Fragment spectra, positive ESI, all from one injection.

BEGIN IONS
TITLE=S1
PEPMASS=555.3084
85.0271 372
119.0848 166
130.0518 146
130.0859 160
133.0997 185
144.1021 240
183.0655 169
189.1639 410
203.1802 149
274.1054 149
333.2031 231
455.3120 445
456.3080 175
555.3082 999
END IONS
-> Ion formula probably C28H47N2O7S+. A better scan would help confirm this. (p = 0.77). Retention 160 s.
Assigned peaks: m/z 555.3082 C28H47N2O7S+ precursor; m/z 456.3080 C28H42NO4+ (loss of H5NO3S); m/z 455.3120 C24H43N2O6+ (loss of C4H4OS); m/z 274.1054 C15H16NO4+; m/z 189.1639 C14H21+; m/z 183.0655 C9H11O4+; m/z 144.1021 C7H14NO2+; m/z 133.0997 C10H13+; m/z 130.0859 C6H12NO2+; m/z 130.0518 C8H6N2+•; m/z 119.0848 C9H11+; m/z 85.0271 C4H5O2+

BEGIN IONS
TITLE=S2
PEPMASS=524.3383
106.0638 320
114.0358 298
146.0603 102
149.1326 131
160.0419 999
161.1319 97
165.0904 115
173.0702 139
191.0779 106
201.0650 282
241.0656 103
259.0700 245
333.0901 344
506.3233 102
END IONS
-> Ion formula probably C29H50NO5S+. A better scan would help confirm this. (p = 0.82). Retention 155 s.
Assigned peaks: m/z 165.0904 C10H13O2+; m/z 161.1319 C12H17+; m/z 160.0419 C6H10NO2S+; m/z 149.1326 C11H17+; m/z 146.0603 C9H8NO+; m/z 114.0358 C5H8NS+; m/z 106.0638 C7H8N+

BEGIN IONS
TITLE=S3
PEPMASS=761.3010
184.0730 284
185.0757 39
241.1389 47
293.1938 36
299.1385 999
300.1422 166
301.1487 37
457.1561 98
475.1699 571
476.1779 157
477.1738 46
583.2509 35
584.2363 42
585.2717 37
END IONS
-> Tentatively Bilirubin glucuronide, C=CC1=C(C)C(=Cc2[nH]c(Cc3[nH]c(C=C4NC(=O)C(C)=C4C=C)c(C)c3CCC(=O)O)c(CCC(=O)OC3OC(C(=O)O)C(O)C(O)C3O)c2C)NC1=O or a related isomer (C39H44N4O12, [M+H]+). Class: Tetrapyrroles and derivatives. (p = 0.52). Retention 171 s.
Assigned peaks: m/z 584.2363 C33H34N3O7+ (loss of C6H11NO5); m/z 475.1699 C23H27N2O9+; m/z 299.1385 C17H19N2O3+; m/z 241.1389 C8H21N2O6+
Chance of each structure for C39H44N4O12 [M+H]+: Bilirubin glucuronide, C=CC1=C(C)C(=Cc2[nH]c(Cc3[nH]c(C=C4NC(=O)C(C)=C4C=C)c(C)c3CCC(=O)O)c(CCC(=O)OC3OC(C(=O)O)C(O)C(O)C3O)c2C)NC1=O: 23%; mono(glucosyluronic acid)bilirubin, C=CC1=C(C)C(=Cc2[nH]c(Cc3[nH]c(C=C4NC(=O)C(C)=C4C=C)c(C)c3CCC(=O)OC3OC(C(=O)O)C(O)C(O)C3O)c(CCC(=O)O)c2C)NC1=O: 21%; C=CC1=C(C)C(=Cc2[nH]c(Cc3[nH]c(C=C4NC(=O)C(C)=C4C=C)c(C)c3CCC(=O)O)c(CCC(=O)OC3C(O)C(O)OC(C(=O)O)C3O)c2C)NC1=O: 3%; C=CC1=C(C)C(=Cc2[nH]c(Cc3[nH]c(C=C4NC(=O)C(C)=C4C=C)c(C)c3CCC(=O)O)c(CCC(=O)OC3C(O)OC(C(=O)O)C(O)C3O)c2C)NC1=O: 3%; other: 50%

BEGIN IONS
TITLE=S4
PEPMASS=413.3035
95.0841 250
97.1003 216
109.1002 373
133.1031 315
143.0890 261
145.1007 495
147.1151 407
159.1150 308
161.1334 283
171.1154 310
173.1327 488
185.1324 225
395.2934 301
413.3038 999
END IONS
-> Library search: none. No formula scored well. Losses from the precursor: H2O to 395.2934. Fragments with one fitting formula: 171.1154 C13H15+, 145.1007 C11H13+, 109.1002 C8H13+, 97.1003 C7H13+. Retention 157 s.

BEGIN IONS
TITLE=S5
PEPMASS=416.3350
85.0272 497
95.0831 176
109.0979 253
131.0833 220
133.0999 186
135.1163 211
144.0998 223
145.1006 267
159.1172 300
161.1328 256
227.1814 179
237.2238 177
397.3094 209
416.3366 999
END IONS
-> Ion formula probably C23H46NO5+. A better scan would help confirm this. Retention 163 s.

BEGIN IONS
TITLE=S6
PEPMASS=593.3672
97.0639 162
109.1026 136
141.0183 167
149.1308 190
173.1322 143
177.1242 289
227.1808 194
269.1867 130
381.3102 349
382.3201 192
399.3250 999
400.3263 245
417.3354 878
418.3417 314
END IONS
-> Composition C33H53O9+; not identified further. A better scan would help confirm this. (p = 0.93). Retention 176 s.
Assigned peaks: m/z 418.3417 C27H46O3+•; m/z 417.3354 C27H45O3+ (loss of C6H8O6); m/z 399.3250 C27H43O2+ (loss of C6H10O7); m/z 382.3201 C27H42O+•; m/z 173.1322 C13H17+; m/z 141.0183 C6H5O4+; m/z 97.0639 C6H9O+

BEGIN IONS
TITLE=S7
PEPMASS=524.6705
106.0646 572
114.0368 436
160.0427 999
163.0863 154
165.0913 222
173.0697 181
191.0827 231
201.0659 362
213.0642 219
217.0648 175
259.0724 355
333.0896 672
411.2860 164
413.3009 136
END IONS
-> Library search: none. No formula scored well. Fragments with one fitting formula: 106.0646 C7H8N+. Retention 156 s.

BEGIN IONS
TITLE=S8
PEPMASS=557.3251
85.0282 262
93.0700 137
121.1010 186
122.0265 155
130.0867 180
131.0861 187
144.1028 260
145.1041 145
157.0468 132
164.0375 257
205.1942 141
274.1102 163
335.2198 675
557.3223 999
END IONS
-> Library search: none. No formula scored well. Fragments with one fitting formula: 121.1010 C9H13+, 93.0700 C7H9+, 85.0282 C4H5O2+. Retention 169 s.

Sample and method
Organism: Mus musculus
MS platform: impact
Genotype: ApoE knockout
Material: feces
Project: ApoE-Knockout Mice Hypoxia Antibiotics
MassIVE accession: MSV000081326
